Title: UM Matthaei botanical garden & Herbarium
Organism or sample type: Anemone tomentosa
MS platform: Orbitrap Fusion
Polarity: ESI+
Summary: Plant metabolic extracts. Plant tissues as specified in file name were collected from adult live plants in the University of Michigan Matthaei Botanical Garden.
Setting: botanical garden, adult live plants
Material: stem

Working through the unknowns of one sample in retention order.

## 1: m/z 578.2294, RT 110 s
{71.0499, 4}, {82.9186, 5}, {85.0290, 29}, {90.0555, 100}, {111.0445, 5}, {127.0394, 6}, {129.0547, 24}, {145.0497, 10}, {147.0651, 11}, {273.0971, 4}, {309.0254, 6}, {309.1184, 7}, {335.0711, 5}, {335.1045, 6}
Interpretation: Tentative formulas, best first: C21H40NO17+, score 0.59. Under C21H40NO17+: peaks explained: 309.1184 C12H21O9+, 309.0254 C13H9O9+, 273.0971 C12H17O7+, 147.0651 C6H11O4+, 145.0497 C6H9O4+, 129.0547 C6H9O3+, 127.0394 C6H7O3+, 111.0445 C6H7O2+, 90.0555 C3H8NO2+, 85.0290 C4H5O2+, 71.0499 C4H7O+.

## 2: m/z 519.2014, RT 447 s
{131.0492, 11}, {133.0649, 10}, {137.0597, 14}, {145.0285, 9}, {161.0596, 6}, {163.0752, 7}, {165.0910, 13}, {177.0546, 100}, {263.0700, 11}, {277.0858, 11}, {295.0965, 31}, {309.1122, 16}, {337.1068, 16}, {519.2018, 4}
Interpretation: Ion formula probably C30H31O8+.
Peaks: 519.2018 C30H31O8+ precursor; 337.1068 C20H17O5+; 309.1122 C19H17O4+; 295.0965 C18H15O4+; 277.0858 C18H13O3+; 263.0700 C17H11O3+; 177.0546 C10H9O3+; 165.0910 C10H13O2+; 163.0752 C10H11O2+; 161.0596 C10H9O2+; 145.0285 C9H5O2+; 137.0597 C8H9O2+; 133.0649 C9H9O+; 131.0492 C9H7O+

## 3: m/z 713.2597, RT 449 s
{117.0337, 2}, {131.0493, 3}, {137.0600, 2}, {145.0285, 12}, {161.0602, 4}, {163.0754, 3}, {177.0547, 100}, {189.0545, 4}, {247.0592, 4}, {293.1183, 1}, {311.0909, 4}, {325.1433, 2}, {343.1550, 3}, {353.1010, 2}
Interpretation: Tentatively Boehmenan, COc1cc(C=CC(=O)OCCCc2cc(OC)c3c(c2)C(COC(=O)C=Cc2ccc(O)c(OC)c2)C(c2ccc(O)c(OC)c2)O3)ccc1O or a related isomer (C40H40O12, [M+H]+).
Peaks: 247.0592 C13H11O5+; 189.0545 C11H9O3+; 177.0547 C10H9O3+; 161.0602 C10H9O2+; 145.0285 C9H5O2+
Chance of each structure: COc1cc(C=CC(=O)OCCCc2ccc(OC)c3c2C(COC(=O)C=Cc2ccc(O)c(OC)c2)C(c2ccc(O)c(OC)c2)O3)ccc1O as [M+H]+: 0.15; Boehmenan, COc1cc(C=CC(=O)OCCCc2cc(OC)c3c(c2)C(COC(=O)C=Cc2ccc(O)c(OC)c2)C(c2ccc(O)c(OC)c2)O3)ccc1O as [M+H]+: 0.13; Erythro-carolignan E, COc1cc(C=CC(=O)OCCCc2ccc(OC(COC(=O)C=Cc3ccc(O)c(OC)c3)C(O)c3ccc(O)c(OC)c3)c(OC)c2)ccc1O as [M+H-H2O]+: 0.04; not listed: 0.68

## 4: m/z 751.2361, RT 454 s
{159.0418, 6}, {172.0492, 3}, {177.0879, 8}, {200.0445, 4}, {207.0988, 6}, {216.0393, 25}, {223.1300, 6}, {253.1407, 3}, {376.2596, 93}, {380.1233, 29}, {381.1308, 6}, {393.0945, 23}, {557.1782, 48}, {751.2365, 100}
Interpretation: Ion formula probably C40H40NaO13+. This scan alone may not settle the call.
Peaks: 751.2365 C40H40NaO13+ precursor; 393.0945 C20H18NaO7+; 381.1308 C20H22NaO6+; 380.1233 C20H21NaO6+•; 223.1300 C11H20NaO3+; 216.0393 C10H9NaO4+•; 207.0988 C10H16NaO3+; 177.0879 C9H14NaO2+; 159.0418 C8H8NaO2+
Chance of each structure for C40H40O13 [M+Na]+: COc1cc(C=CC(=O)OCC=Cc2ccc(OC(COC(=O)C=Cc3ccc(O)c(OC)c3)C(O)c3ccc(O)c(OC)c3)c(OC)c2)ccc1O (in silico): 0.12; not listed: 0.88

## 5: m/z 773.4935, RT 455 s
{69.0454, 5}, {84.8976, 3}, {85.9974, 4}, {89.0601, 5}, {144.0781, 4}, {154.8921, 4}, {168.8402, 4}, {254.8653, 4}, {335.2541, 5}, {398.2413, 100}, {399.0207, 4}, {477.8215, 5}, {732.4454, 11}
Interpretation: Low-mass fragments fit 89.0601 C4H9O2+, 69.0454 C3H5N2+.

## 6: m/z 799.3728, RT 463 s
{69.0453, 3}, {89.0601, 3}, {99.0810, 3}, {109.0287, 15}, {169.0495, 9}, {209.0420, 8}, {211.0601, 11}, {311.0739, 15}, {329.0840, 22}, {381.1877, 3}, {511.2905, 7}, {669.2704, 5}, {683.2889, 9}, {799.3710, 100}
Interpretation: Low-mass fragments fit 109.0287 C6H5O2+, 99.0810 C6H11O+, 89.0601 C4H9O2+, 69.0453 C3H5N2+.

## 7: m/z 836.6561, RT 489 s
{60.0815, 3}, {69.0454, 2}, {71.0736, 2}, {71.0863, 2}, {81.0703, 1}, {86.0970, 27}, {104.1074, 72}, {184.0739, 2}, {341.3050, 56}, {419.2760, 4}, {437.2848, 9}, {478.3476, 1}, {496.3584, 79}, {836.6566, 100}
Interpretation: Low-mass fragments fit 104.1074 C5H14NO+, 86.0970 C5H12N+. Often a marker: 104.1074 (choline); isomers are possible.

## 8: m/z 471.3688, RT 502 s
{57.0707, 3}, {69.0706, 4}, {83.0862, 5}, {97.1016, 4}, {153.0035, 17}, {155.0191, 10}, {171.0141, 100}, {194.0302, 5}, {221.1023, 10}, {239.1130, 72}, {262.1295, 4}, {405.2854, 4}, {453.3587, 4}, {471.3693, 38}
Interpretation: The ion is C27H51O6+. This scan alone may not settle the call. Some main peaks are unassigned, so the spectrum may be mixed.

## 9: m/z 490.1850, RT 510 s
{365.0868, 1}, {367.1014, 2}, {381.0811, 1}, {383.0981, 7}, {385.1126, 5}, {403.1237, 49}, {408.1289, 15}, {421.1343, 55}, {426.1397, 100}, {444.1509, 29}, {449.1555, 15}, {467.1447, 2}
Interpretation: Likely metal adduct ion.
